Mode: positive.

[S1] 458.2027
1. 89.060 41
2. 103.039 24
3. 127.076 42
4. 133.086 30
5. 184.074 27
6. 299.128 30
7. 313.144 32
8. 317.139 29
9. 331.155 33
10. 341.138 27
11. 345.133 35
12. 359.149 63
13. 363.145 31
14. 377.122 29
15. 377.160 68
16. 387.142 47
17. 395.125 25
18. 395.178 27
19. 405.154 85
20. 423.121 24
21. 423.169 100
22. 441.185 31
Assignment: Ion formula C21H32NO10+; adduct and structure open. Confidence 1.00. tR 293 s.
Peak formulas, by exact mass: 405.154: C21H25O8+ | 377.160: C20H25O7+ | 363.145: C19H23O7+ | 359.149: C20H23O6+ | 345.133: C19H21O6+ | 341.138: C20H21O5+ | 331.155: C19H23O5+ | 317.139: C18H21O5+ | 313.144: C19H21O4+ | 299.128: C18H19O4+ | 184.074: C9H12O4+• | 133.086: C6H13O3+ | 127.076: C7H11O2+ | 103.039: C4H7O3+ | 89.060: C4H9O2+

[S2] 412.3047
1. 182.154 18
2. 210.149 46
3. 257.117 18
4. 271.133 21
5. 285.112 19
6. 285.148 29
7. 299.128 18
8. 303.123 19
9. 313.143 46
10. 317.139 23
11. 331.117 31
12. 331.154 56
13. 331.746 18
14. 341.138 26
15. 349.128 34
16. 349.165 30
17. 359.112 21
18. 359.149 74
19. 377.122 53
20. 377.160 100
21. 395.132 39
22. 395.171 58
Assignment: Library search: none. Formula: undetermined. tR 295 s.

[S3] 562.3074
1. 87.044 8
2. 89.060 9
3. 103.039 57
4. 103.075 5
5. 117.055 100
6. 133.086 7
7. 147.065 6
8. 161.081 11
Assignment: Tentatively COC(=O)COCCOCCOCCOCCOCCOCCOCCOCCOCCOCC(=O)O (C23H44O14, [M+NH4]+). Likely class: Carboxylic acids and derivatives. Confidence 0.63. tR 296 s.
Peak formulas, by exact mass: 161.081: C7H13O4+ | 147.065: C6H11O4+ | 133.086: C6H13O3+ | 117.055: C5H9O3+ | 103.075: C5H11O2+ | 103.039: C4H7O3+ | 89.060: C4H9O2+ | 87.044: C4H7O2+
Ranked candidates for C23H44O14 [M+NH4]+: COC(=O)COCCOCCOCCOCCOCCOCCOCCOCCOCCOCC(=O)O (63%) | other (37%)

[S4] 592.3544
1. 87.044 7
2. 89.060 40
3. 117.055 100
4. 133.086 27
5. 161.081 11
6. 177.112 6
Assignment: [M+NH4]+ of C25H50O14, probably COC(=O)COCCOCCOCCOCCOCCOCCOCCOCCOCCOCCOCCO. Likely class: Carboxylic acids and derivatives. Confidence 0.74. tR 298 s.
Peak formulas, by exact mass: 177.112: C8H17O4+ (*CCOCCOCCOCCO) | 161.081: C7H13O4+ | 133.086: C6H13O3+ (*CCOCCOCCO) | 117.055: C5H9O3+ | 89.060: C4H9O2+ (*CCOCCO) | 87.044: C4H7O2+
Ranked candidates for C25H50O14 [M+NH4]+: COC(=O)COCCOCCOCCOCCOCCOCCOCCOCCOCCOCCOCCO (74%) | other (26%)

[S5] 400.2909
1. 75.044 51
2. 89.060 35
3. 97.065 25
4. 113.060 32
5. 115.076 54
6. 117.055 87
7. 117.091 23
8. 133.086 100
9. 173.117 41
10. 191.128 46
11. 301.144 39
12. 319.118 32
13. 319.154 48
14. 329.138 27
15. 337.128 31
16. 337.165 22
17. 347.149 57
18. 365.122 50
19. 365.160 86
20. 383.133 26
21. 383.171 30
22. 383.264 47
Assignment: Ion formula C18H42NO8+; adduct and structure open. This scan alone may not settle the call. Some main peaks are unassigned, so the spectrum may be mixed. tR 301 s.

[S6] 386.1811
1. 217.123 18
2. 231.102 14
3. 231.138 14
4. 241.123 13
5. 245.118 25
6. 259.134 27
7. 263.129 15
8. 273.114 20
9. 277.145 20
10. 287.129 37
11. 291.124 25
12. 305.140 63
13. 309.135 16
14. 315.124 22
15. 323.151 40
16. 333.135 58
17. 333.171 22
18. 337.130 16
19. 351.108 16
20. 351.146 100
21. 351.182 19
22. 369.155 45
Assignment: Likely formula C18H24O8 ([M+NH4]+, ion C18H28NO8+). tR 302 s.

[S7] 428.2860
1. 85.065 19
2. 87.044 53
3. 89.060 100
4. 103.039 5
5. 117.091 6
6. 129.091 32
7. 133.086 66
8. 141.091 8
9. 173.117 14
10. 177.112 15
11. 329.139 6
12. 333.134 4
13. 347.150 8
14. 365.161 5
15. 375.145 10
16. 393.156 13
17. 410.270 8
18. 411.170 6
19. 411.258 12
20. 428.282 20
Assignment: Tentatively C=CCOCCOCCOCCOCCOCCOCCOCCOCCO (C19H38O9, [M+NH4]+). Likely class: Organooxygen compounds. Confidence 0.59. tR 305 s.
Peak formulas, by exact mass: 428.282: C19H42NO9+ (precursor) | 177.112: C8H17O4+ | 173.117: C9H17O3+ | 141.091: C8H13O2+ | 133.086: C6H13O3+ | 129.091: C7H13O2+ | 117.091: C6H13O2+ | 103.039: C4H7O3+ | 89.060: C4H9O2+ | 87.044: C4H7O2+ | 85.065: C5H9O+
Ranked candidates for C19H38O9 [M+NH4]+: C=CCOCCOCCOCCOCCOCCOCCOCCOCCO (59%) | C=C(C)OCCOCCOCCOCCOCCOCCOCCOCCO (5%) | other (36%)

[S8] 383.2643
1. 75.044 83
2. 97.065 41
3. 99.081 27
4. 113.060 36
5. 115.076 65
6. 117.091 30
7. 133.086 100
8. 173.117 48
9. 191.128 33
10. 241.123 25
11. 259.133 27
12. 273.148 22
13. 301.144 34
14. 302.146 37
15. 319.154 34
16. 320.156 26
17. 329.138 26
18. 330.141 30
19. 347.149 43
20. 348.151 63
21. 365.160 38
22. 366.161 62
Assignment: Likely formula C18H38O8 ([M+H]+, ion C18H39O8+). Confidence 0.88. tR 305 s.
Peak formulas, by exact mass: 191.128: C9H19O4+ | 173.117: C9H17O3+ | 133.086: C6H13O3+ | 117.091: C6H13O2+ | 115.076: C6H11O2+ | 113.060: C6H9O2+ | 99.081: C6H11O+ | 97.065: C6H9O+ | 75.044: C3H7O2+

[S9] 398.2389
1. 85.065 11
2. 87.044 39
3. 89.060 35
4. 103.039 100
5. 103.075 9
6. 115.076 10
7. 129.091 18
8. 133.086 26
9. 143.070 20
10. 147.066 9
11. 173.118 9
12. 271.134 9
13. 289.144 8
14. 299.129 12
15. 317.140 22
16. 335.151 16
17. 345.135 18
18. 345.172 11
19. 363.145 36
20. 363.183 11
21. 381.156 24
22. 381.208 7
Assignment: [M+NH4]+ of C17H32O9; a weak lead is C=CCOCCOCCOCCOCCOCCOCCOCC(=O)O or something close to it. Confidence 0.52. tR 305 s.
Peak formulas, by exact mass: 173.118: C9H17O3+ | 147.066: C6H11O4+ | 143.070: C7H11O3+ | 133.086: C6H13O3+ | 129.091: C7H13O2+ | 115.076: C6H11O2+ | 103.075: C5H11O2+ | 103.039: C4H7O3+ | 89.060: C4H9O2+ | 87.044: C4H7O2+ | 85.065: C5H9O+
Ranked candidates for C17H32O9 [M+NH4]+: C=CCOCCOCCOCCOCCOCCOCCOCC(=O)O (37%) | other (63%)

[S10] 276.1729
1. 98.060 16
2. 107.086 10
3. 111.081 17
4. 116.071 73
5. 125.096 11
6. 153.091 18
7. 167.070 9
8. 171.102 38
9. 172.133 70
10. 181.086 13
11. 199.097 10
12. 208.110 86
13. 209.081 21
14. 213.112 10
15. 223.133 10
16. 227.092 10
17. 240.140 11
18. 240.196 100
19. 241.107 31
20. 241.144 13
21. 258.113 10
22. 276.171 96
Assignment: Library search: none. Formula: undetermined. Mass differences fit HCl to 240.196, C5H8 to 208.110. By mass alone: 172.133 C9H18NO2+, 125.096 C8H13O+, 116.071 C5H10NO2+, 111.081 C7H11O+, 107.086 C8H11+, 98.060 C5H8NO+. tR 311 s.

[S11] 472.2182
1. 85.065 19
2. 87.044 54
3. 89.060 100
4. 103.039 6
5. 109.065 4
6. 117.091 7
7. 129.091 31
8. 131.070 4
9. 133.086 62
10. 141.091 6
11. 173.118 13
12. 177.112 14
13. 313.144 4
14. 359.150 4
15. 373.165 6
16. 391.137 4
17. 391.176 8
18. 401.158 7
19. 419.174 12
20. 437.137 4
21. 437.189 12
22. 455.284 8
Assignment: Likely formula C22H30O10 ([M+NH4]+, ion C22H34NO10+). Confidence 0.86. tR 315 s.
Peak formulas, by exact mass: 391.176: C21H27O7+ | 373.165: C21H25O6+ | 359.150: C20H23O6+ | 313.144: C19H21O4+ | 177.112: C8H17O4+ | 173.118: C9H17O3+ | 141.091: C8H13O2+ | 133.086: C6H13O3+ | 131.070: C6H11O3+ | 129.091: C7H13O2+ | 117.091: C6H13O2+ | 109.065: C7H9O+ | 103.039: C4H7O3+ | 89.060: C4H9O2+ | 87.044: C4H7O2+ | 85.065: C5H9O+

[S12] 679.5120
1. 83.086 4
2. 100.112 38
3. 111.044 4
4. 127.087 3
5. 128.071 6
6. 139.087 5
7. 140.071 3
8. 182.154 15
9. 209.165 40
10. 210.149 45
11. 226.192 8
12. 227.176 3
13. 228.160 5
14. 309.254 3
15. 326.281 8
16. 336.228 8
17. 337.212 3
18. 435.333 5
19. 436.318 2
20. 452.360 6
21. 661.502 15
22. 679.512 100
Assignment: [M+H]+ of C36H66N6O6; a weak lead is O=C1CCCCC(=O)NCCCCCCNC(=O)CCCCC(=O)NCCCCCCNC(=O)CCCCC(=O)NCCCCCCN1 or something close to it. Likely class: Lactams. Confidence 0.51. tR 316 s.
Peak formulas, by exact mass: 679.512: C36H67N6O6+ (precursor) | 661.502: C36H65N6O5+ | 452.360: C24H46N5O3+ | 436.318: C24H42N3O4+ | 435.333: C24H43N4O3+ | 337.212: C18H29N2O4+ | 336.228: C18H30N3O3+ | 326.281: C18H36N3O2+ | 309.254: C18H33N2O2+ | 228.160: C12H22NO3+ | 227.176: C12H23N2O2+ | 226.192: C12H24N3O+ | 210.149: C12H20NO2+ | 209.165: C12H21N2O+ | 182.154: C11H20NO+ | 140.071: C7H10NO2+ | 139.087: C7H11N2O+ | 128.071: C6H10NO2+ | 127.087: C6H11N2O+ | 111.044: C6H7O2+ | 100.112: C6H14N+ | 83.086: C6H11+
Ranked candidates for C36H66N6O6 [M+H]+: O=C1CCCCC(=O)NCCCCCCNC(=O)CCCCC(=O)NCCCCCCNC(=O)CCCCC(=O)NCCCCCCN1 (35%) | other (65%)

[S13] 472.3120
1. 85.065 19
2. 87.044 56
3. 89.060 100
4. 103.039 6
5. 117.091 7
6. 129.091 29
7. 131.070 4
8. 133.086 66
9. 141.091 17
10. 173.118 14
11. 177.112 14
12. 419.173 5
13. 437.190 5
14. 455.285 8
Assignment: Tentatively C=CCOCCOCCOCCOCCOCCOCCOCCOCCOCCO (C21H42O10, [M+NH4]+). Likely class: Organooxygen compounds. Confidence 0.60. tR 317 s.
Peak formulas, by exact mass: 455.285: C21H43O10+ | 177.112: C8H17O4+ | 173.118: C9H17O3+ | 141.091: C8H13O2+ | 133.086: C6H13O3+ | 131.070: C6H11O3+ | 129.091: C7H13O2+ | 117.091: C6H13O2+ | 103.039: C4H7O3+ | 89.060: C4H9O2+ | 87.044: C4H7O2+ | 85.065: C5H9O+
Ranked candidates for C21H42O10 [M+NH4]+: C=CCOCCOCCOCCOCCOCCOCCOCCOCCOCCO (60%) | other (40%)

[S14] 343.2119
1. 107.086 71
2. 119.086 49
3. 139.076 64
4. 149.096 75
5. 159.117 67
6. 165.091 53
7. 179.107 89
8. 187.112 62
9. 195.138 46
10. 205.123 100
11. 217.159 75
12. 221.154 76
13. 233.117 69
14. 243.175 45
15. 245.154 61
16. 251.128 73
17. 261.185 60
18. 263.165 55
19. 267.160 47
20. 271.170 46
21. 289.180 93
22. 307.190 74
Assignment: Likely formula C18H30O6 ([M+H]+, ion C18H31O6+). Confidence 0.91. tR 319 s.
Peak formulas, by exact mass: 307.190: C18H27O4+ | 289.180: C18H25O3+ | 271.170: C18H23O2+ | 267.160: C15H23O4+ | 263.165: C16H23O3+ | 261.185: C17H25O2+ | 245.154: C16H21O2+ | 243.175: C17H23O+ | 221.154: C14H21O2+ | 217.159: C15H21O+ | 195.138: C12H19O2+ | 187.112: C13H15O+ | 179.107: C11H15O2+ | 165.091: C10H13O2+ | 159.117: C12H15+ | 149.096: C10H13O+ | 139.076: C8H11O2+ | 119.086: C9H11+ | 107.086: C8H11+

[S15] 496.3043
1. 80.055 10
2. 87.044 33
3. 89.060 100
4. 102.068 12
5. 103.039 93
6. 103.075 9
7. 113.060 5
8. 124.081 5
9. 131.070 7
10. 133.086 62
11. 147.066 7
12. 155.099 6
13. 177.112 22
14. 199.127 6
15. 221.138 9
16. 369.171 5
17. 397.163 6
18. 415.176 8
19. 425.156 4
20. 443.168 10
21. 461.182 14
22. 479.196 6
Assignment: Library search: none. Ranked ion formulas (unconfirmed): C23H47NO8P+, score 0.34. By mass alone: 147.066 C6H11O4+, 133.086 C6H13O3+, 131.070 C6H11O3+, 103.075 C5H11O2+, 103.039 C4H7O3+, 89.060 C4H9O2+, 87.044 C4H7O2+. tR 322 s.

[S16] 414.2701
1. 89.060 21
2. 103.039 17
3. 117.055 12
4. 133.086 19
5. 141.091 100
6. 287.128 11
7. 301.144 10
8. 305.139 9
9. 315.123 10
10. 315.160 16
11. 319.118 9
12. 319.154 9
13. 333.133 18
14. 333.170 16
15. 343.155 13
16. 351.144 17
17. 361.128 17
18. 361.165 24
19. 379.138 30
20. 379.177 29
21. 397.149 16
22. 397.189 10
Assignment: Ion formula C18H40NO9+; adduct and structure open. This scan alone may not settle the call. Some main peaks are unassigned, so the spectrum may be mixed. tR 324 s.

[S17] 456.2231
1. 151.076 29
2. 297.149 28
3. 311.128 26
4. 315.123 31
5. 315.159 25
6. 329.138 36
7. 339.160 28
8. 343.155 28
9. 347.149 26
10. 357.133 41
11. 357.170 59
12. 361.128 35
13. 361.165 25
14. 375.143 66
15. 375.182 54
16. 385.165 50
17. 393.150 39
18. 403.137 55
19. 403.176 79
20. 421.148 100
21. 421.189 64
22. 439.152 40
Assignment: Likely formula C22H30O9 ([M+NH4]+, ion C22H34NO9+). Confidence 0.94. tR 326 s.
Peak formulas, by exact mass: 403.176: C22H27O7+ | 385.165: C22H25O6+ | 375.182: C21H27O6+ | 361.165: C20H25O6+ | 361.128: C19H21O7+ | 357.170: C21H25O5+ | 357.133: C20H21O6+ | 347.149: C19H23O6+ | 343.155: C20H23O5+ | 339.160: C21H23O4+ | 329.138: C19H21O5+ | 315.159: C19H23O4+ | 311.128: C19H19O4+ | 297.149: C19H21O3+ | 151.076: C9H11O2+

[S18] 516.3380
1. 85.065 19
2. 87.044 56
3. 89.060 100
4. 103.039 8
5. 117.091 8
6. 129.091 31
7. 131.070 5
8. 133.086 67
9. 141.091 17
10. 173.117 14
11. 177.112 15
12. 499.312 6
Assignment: Ion formula probably C23H50NO11+. Confidence 0.67. tR 326 s.
Peak formulas, by exact mass: 499.312: C23H47O11+ | 177.112: C8H17O4+ | 173.117: C9H17O3+ | 141.091: C8H13O2+ | 133.086: C6H13O3+ | 131.070: C6H11O3+ | 129.091: C7H13O2+ | 117.091: C6H13O2+ | 103.039: C4H7O3+ | 89.060: C4H9O2+ | 87.044: C4H7O2+ | 85.065: C5H9O+
Ranked candidates for C23H46O11 [M+NH4]+: C=CCOCCOCCOCCOCCOCCOCCOCCOCCOCCOCCO (15%) | C=C(C)OCCOCCOCCOCCOCCOCCOCCOCCOCCOCCO (in silico) (7%) | other (78%)

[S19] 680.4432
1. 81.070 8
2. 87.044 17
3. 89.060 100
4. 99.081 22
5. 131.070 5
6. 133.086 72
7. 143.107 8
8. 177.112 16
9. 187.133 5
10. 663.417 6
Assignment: [M+NH4]+ of C30H62O15; a weak lead is OCCOCCOCCOCCOCCOCCOCCCCOCCOCCOCCOCCOCCOCCOCCO or something close to it. Likely class: Organooxygen compounds. Confidence 0.52. tR 327 s.
Peak formulas, by exact mass: 663.417: C30H63O15+ | 187.133: C10H19O3+ | 177.112: C8H17O4+ | 143.107: C8H15O2+ | 133.086: C6H13O3+ | 131.070: C6H11O3+ | 99.081: C6H11O+ | 89.060: C4H9O2+ | 87.044: C4H7O2+ | 81.070: C6H9+
Ranked candidates for C30H62O15 [M+NH4]+: CCOCCOCCOCCOCCOCCOCCOCCOCCOCCOCCOCCOCCOCCOCCO (30%) | OCCOCCOCCOCCOCCOCCOCCCCOCCOCCOCCOCCOCCOCCOCCO (17%) | other (53%)

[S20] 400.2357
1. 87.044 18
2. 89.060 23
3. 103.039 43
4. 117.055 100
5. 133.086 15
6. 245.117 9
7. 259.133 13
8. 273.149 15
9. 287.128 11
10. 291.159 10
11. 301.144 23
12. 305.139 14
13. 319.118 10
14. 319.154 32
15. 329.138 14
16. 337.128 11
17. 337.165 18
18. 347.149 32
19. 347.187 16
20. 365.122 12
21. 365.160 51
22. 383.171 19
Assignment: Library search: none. Formula: undetermined. By mass alone: 133.086 C6H13O3+, 117.055 C5H9O3+, 103.039 C4H7O3+, 89.060 C4H9O2+, 87.044 C4H7O2+. tR 331 s.

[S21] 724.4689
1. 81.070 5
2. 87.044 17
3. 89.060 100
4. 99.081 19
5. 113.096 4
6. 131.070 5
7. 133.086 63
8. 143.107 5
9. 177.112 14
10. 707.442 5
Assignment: Ion formula probably C32H70NO16+. Confidence 0.59. tR 332 s.
Peak formulas, by exact mass: 707.442: C32H67O16+ | 177.112: C8H17O4+ | 143.107: C8H15O2+ | 133.086: C6H13O3+ | 131.070: C6H11O3+ | 113.096: C7H13O+ | 99.081: C6H11O+ | 89.060: C4H9O2+ | 87.044: C4H7O2+ | 81.070: C6H9+
Ranked candidates for C32H66O16 [M+NH4]+: OCCOCCOCCOCCOCCOCCOCCOCCCCOCCOCCOCCOCCOCCOCCOCCO (in silico) (11%) | CCOCCOCCOCCOCCOCCOCCOCCOCCOCCOCCOCCOCCOCCOCCOCCO (4%) | other (85%)

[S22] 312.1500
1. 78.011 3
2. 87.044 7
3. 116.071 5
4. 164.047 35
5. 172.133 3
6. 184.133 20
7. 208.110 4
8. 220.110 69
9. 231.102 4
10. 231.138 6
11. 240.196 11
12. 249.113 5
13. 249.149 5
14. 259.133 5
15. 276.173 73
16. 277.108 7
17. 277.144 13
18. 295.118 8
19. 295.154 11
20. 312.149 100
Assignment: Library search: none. Formula: undetermined. Mass differences fit HCl to 276.173. By mass alone: 87.044 C4H7O2+. tR 338 s.

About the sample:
Source given for the study: Ocean Environmental Samples
Acquired on: Q Exactive
Method: Q Exactive
Data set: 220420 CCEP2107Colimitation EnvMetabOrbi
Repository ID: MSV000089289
